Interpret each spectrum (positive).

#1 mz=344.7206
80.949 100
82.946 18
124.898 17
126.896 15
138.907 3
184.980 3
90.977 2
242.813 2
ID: Reads as inorganic or metal-containing ion. (p = 0.80). Retention time: 41 s.

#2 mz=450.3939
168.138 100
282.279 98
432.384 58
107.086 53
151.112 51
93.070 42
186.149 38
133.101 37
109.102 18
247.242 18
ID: C28H52NO3+; most likely C28H51NO3 as [M+H]+. No structure assigned. (p = 0.77). Retention time: 674 s.
Peak formulas, by exact mass: m/z 432.384 C28H50NO2+ (H2O lost); m/z 282.279 C18H36NO+ (C10H16O2 lost); m/z 247.242 C18H31+; m/z 186.149 C10H20NO2+; m/z 168.138 C10H18NO+; m/z 151.112 C10H15O+; m/z 133.101 C10H13+; m/z 109.102 C8H13+; m/z 107.086 C8H11+; m/z 93.070 C7H9+

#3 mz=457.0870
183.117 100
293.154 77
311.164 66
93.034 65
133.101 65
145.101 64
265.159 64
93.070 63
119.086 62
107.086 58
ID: Fragments with one fitting formula: 145.101 C11H13+, 119.086 C9H11+, 107.086 C8H11+, 93.070 C7H9+, 93.034 C6H5O+. Retention time: 527 s.

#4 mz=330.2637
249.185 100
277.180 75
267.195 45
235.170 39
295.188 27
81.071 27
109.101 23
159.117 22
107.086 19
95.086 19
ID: C18H36NO4+; most likely C18H32O4 as [M+NH4]+. No structure assigned. (p = 0.73). Retention time: 467 s.
Peak formulas, by exact mass: m/z 249.185 C16H25O2+ (C2H11NO2 lost); m/z 235.170 C15H23O2+ (C3H13NO2 lost); m/z 159.117 C12H15+ (C6H21NO4 lost); m/z 109.101 C8H13+; m/z 107.086 C8H11+; m/z 95.086 C7H11+; m/z 81.071 C6H9+

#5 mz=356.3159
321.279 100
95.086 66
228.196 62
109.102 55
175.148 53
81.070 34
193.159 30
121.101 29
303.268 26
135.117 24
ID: The ion is C21H42NO3+. (p = 1.00). Retention time: 657 s.
Peak formulas, by exact mass: m/z 228.196 C13H26NO2+ (C8H16O lost); m/z 193.159 C13H21O+ (C8H21NO2 lost); m/z 175.148 C13H19+ (C8H23NO3 lost); m/z 135.117 C10H15+; m/z 109.102 C8H13+; m/z 95.086 C7H11+; m/z 81.070 C6H9+

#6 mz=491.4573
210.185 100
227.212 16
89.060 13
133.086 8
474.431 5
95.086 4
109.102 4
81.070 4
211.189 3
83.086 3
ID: C31H59N2O2+; most likely C31H58N2O2 as [M+H]+. No structure assigned. (p = 0.73). Retention time: 693 s.
Peak formulas, by exact mass: m/z 474.431 C31H56NO2+ (NH3 lost); m/z 227.212 C13H27N2O+; m/z 210.185 C13H24NO+; m/z 109.102 C8H13+; m/z 95.086 C7H11+

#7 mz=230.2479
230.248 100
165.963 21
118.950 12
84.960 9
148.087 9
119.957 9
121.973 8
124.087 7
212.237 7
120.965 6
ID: Best ion formula, uncertain: C14H32NO+. The call may need more than this one scan. Retention time: 787 s.

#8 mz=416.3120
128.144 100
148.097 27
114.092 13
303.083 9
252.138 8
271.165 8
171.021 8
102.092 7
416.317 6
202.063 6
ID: Formula candidates: C21H42N3O5+ (score 0.76, explains 55%). The first would be C21H41N3O5 as [M+H]+. Assuming C21H42N3O5+: fragments: 271.165 C13H23N2O4+, 148.097 C6H14NO3+, 128.144 C8H18N+, 114.092 C6H12NO+, 102.092 C5H12NO+. Retention time: 412 s.

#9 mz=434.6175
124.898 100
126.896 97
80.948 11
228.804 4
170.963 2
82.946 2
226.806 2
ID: Reads as inorganic or metal-containing ion. (p = 0.80). Retention time: 53 s.

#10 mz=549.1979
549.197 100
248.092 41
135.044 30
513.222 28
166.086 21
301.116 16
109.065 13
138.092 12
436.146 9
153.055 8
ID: Fragments with one fitting formula: 153.055 C8H9O3+, 138.092 C8H12NO+, 109.065 C7H9O+. Retention time: 492 s.

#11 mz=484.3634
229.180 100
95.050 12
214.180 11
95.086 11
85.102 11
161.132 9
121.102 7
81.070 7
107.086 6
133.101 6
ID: C27H50NO6+; most likely C27H46O6 as [M+NH4]+. No structure assigned. (p = 0.84). Retention time: 663 s.
Peak formulas, by exact mass: m/z 229.180 C13H25O3+; m/z 214.180 C12H24NO2+; m/z 161.132 C12H17+; m/z 133.101 C10H13+; m/z 107.086 C8H11+; m/z 95.086 C7H11+; m/z 95.050 C6H7O+; m/z 85.102 C6H13+; m/z 81.070 C6H9+

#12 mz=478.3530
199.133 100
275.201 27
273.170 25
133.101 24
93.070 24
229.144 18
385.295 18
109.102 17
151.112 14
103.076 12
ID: Best ion formula, uncertain: C28H48NO5+. (p = 0.59). Retention time: 666 s.
Peak formulas, by exact mass: m/z 275.201 C18H27O2+; m/z 229.144 C12H21O4+; m/z 199.133 C11H19O3+; m/z 151.112 C10H15O+; m/z 133.101 C10H13+; m/z 109.102 C8H13+; m/z 103.076 C5H11O2+; m/z 93.070 C7H9+

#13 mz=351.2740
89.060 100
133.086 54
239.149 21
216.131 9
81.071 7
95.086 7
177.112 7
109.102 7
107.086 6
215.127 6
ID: C18H39O6+; most likely C18H38O6 as [M+H]+. No structure assigned. Likely class: Organooxygen compounds. (p = 0.89). Retention time: 566 s.
Candidates for C18H38O6 [M+H]+, with the chance of each: 3,6,9,12,15-Pentaoxatricosan-1-ol, CCCCCCCCOCCOCCOCCOCCOCCO (0.50); CCCCCC(CC)OCCOCCOCCOCCOCCO (0.04); something else (0.46)
Peak formulas, by exact mass: m/z 239.149 C10H23O6+ (C8H16 lost); m/z 177.112 C8H17O4+ (C10H22O2 lost); m/z 133.086 C6H13O3+; m/z 109.102 C8H13+; m/z 107.086 C8H11+; m/z 95.086 C7H11+; m/z 89.060 C4H9O2+; m/z 81.071 C6H9+

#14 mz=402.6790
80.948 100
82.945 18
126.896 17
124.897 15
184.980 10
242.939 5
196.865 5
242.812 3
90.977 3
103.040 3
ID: Reads as inorganic or metal-containing ion. (p = 0.80). Retention time: 52 s.

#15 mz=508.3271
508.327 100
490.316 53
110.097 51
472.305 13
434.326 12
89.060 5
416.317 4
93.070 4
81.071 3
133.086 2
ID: C28H46NO7+; most likely C28H45NO7 as [M+H]+. No structure assigned. Retention time: 374 s.

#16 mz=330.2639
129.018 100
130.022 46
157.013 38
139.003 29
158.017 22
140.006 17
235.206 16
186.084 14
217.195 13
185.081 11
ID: Best ion formula, uncertain: C18H36NO4+. Retention time: 642 s.

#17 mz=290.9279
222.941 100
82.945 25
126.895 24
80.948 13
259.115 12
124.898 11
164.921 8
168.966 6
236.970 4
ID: Reads as inorganic or metal-containing ion. (p = 0.80). Retention time: 49 s.

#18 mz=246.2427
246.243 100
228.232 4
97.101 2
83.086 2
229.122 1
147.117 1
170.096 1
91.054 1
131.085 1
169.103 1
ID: C14H32NO2+; most likely C14H31NO2 as [M+H]+. No structure assigned. (p = 0.90). Retention time: 500 s.
Peak formulas, by exact mass: m/z 246.243 C14H32NO2+ (precursor); m/z 228.232 C14H30NO+ (H2O lost); m/z 97.101 C7H13+ (C7H19NO2 lost); m/z 83.086 C6H11+ (C8H21NO2 lost)

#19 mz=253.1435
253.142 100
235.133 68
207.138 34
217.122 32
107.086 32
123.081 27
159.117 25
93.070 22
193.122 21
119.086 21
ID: Losses from the precursor: H2O to 235.133, 2 H2O to 217.122, CH2O2 to 207.138, C6H10O4 to 107.086. Fragments with one fitting formula: 123.081 C8H11O+, 119.086 C9H11+, 107.086 C8H11+, 93.070 C7H9+. Retention time: 355 s.

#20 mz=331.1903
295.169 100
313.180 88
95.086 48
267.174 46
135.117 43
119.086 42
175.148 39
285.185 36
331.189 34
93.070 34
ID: The ion is C20H27O4+. (p = 1.00). Retention time: 596 s.
Peak formulas, by exact mass: m/z 331.189 C20H27O4+ (precursor); m/z 313.180 C20H25O3+ (H2O lost); m/z 175.148 C13H19+ (C7H8O4 lost); m/z 135.117 C10H15+ (C10H12O4 lost); m/z 119.086 C9H11+; m/z 95.086 C7H11+; m/z 93.070 C7H9+

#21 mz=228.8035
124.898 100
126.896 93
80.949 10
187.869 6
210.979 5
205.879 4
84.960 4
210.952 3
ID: Reads as inorganic or metal-containing ion. (p = 0.80). Retention time: 39 s.

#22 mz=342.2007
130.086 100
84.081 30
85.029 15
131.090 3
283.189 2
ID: Fragments with one fitting formula: 130.086 C6H12NO2+, 85.029 C4H5O2+, 84.081 C5H10N+. Retention time: 526 s.

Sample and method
Source given for the study: environmental samples
Acquired on: Q Exactive
Preparation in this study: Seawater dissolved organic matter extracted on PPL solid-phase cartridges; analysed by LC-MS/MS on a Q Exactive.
Setting: coastal survey (MBHUI)
Extract: PPL solid phase extraction
Material: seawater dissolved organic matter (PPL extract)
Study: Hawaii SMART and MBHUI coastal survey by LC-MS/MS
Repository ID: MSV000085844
